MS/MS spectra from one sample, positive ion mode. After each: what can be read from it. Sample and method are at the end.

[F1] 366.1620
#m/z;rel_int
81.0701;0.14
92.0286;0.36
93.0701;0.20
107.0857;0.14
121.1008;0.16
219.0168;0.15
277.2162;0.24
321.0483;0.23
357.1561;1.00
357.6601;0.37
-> Fragments with one fitting formula: 121.1008 C9H13+, 107.0857 C8H11+, 93.0701 C7H9+, 81.0701 C6H9+.

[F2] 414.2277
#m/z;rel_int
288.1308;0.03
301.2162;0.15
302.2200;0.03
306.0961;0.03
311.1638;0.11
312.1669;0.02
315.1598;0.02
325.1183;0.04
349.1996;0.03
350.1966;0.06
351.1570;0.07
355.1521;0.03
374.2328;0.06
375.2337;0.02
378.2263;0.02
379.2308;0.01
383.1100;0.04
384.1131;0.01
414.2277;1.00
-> C24H32NO5+; most likely C24H31NO5 as [M+H]+. No structure assigned. This scan alone may not settle the call.
Fragment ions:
- m/z 301.2162 C20H29O2+
- m/z 311.1638 C20H23O3+
- m/z 315.1598 C19H23O4+ (C5H9NO lost)
- m/z 350.1966 C19H28NO5+ (C5H4 lost)
- m/z 414.2277 C24H32NO5+ precursor

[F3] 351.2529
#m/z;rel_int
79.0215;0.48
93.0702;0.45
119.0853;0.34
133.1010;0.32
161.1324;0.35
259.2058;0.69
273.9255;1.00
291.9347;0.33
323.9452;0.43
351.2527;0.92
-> Ion formula probably C21H35O4+. This scan alone may not settle the call.

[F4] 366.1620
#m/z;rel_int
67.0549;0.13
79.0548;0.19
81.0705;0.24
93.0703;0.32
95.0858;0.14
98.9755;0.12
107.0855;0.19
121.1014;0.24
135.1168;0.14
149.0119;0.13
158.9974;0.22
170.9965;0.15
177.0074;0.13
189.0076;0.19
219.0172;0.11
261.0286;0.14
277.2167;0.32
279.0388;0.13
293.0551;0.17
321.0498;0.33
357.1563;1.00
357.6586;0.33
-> Fragments with one fitting formula: 135.1168 C10H15+, 121.1014 C9H13+, 107.0855 C8H11+, 95.0858 C7H11+, 93.0703 C7H9+, 79.0548 C6H7+.

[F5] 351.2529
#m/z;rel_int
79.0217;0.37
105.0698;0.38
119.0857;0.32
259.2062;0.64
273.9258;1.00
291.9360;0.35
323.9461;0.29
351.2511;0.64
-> Ion formula probably C21H35O4+. This scan alone may not settle the call. Much of the strong signal is not assigned to this ion.

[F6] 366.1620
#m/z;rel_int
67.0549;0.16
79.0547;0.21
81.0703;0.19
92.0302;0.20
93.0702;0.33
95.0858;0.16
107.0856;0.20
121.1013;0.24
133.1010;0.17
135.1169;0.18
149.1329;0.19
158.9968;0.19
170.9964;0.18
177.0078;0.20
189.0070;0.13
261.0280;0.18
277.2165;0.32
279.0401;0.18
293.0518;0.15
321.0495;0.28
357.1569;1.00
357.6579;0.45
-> Fragments with one fitting formula: 149.1329 C11H17+, 135.1169 C10H15+, 133.1010 C10H13+, 121.1013 C9H13+, 107.0856 C8H11+, 95.0858 C7H11+, 93.0702 C7H9+, 81.0703 C6H9+, 79.0547 C6H7+.

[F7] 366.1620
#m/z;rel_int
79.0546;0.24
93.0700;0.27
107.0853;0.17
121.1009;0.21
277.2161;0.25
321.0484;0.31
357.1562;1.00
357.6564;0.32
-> Fragments with one fitting formula: 121.1009 C9H13+, 107.0853 C8H11+, 93.0700 C7H9+, 79.0546 C6H7+.
